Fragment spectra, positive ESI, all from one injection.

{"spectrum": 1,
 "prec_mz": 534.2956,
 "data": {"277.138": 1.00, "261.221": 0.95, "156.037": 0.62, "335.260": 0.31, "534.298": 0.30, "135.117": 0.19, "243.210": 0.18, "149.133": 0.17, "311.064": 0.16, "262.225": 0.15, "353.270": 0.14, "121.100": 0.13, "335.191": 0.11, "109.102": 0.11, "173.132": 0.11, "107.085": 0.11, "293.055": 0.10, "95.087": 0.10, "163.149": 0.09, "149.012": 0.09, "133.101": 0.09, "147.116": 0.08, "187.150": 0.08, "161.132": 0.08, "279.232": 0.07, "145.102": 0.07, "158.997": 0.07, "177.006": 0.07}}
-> By mass alone: 173.132 C13H17+, 161.132 C12H17+, 149.133 C11H17+, 145.102 C11H13+, 133.101 C10H13+, 107.085 C8H11+. RT 407 s.

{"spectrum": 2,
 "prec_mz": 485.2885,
 "data": {"313.274": [1.00, "C19H37O3+"], "311.259": 0.81, "155.010": [0.35, "C3H8O5P+"], "314.277": 0.26, "312.260": 0.13, "148.998": 0.12, "173.022": 0.07, "335.262": 0.06, "98.983": [0.06, "H4O4P+"], "257.252": 0.06, "239.232": 0.05, "111.117": [0.05, "C8H15+"], "135.116": 0.04, "109.104": 0.04, "97.102": 0.04, "483.233": 0.04, "336.257": 0.03}}
-> Tentatively the lipid LPG 16:0 (C22H45O9P, [M+H]+). This scan alone may not settle the call. RT 423 s.

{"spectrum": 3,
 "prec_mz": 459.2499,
 "data": {"148.998": [1.00, "C2H7NaO4P+"], "337.274": 0.81, "311.258": [0.53, "C19H35O3+"], "459.247": [0.40, "C21H41NaO7P+ precursor"], "155.012": 0.25, "183.039": 0.16, "312.259": 0.12, "351.250": [0.11, "C19H36NaO4+"], "127.014": 0.09, "98.985": 0.08, "167.009": 0.08, "135.117": [0.07, "C10H15+"], "97.100": 0.06, "95.088": 0.06, "147.115": 0.06, "81.068": 0.05, "177.160": 0.05, "149.133": [0.05, "C11H17+"], "121.102": [0.05, "C9H13+"], "335.257": 0.05, "257.010": 0.05, "338.278": 0.05, "125.096": [0.05, "C8H13O+"], "218.996": 0.04}}
-> Best ion formula, uncertain: C21H41NaO7P+. This scan alone may not settle the call. RT 454 s.

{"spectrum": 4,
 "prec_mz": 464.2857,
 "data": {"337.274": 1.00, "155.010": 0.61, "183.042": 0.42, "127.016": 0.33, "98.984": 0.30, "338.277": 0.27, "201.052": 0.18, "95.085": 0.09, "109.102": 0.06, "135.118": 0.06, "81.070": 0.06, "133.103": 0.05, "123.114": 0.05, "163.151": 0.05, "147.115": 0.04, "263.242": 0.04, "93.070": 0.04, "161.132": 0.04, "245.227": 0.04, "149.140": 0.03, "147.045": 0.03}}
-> Best ion formula, uncertain: C23H44O7P+. The selected precursor is its M+1 isotope peak. RT 456 s.

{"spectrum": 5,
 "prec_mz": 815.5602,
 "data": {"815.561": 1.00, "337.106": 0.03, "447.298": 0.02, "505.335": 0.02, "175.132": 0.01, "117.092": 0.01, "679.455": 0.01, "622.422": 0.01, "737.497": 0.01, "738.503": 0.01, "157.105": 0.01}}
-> Best ion formula, uncertain: C48H80O8P+. This ion alone may not settle the call. RT 619 s.

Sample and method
Source given for the study: food metagenome
Acquired on: maXis
Study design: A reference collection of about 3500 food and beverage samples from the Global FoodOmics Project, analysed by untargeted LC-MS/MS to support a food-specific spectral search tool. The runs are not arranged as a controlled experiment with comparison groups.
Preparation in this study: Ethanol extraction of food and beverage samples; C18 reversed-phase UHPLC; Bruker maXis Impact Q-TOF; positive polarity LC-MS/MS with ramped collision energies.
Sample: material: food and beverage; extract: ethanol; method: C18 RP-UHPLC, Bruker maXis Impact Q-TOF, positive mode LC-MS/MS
Data set: Global Foodomics dataset 3500
MassIVE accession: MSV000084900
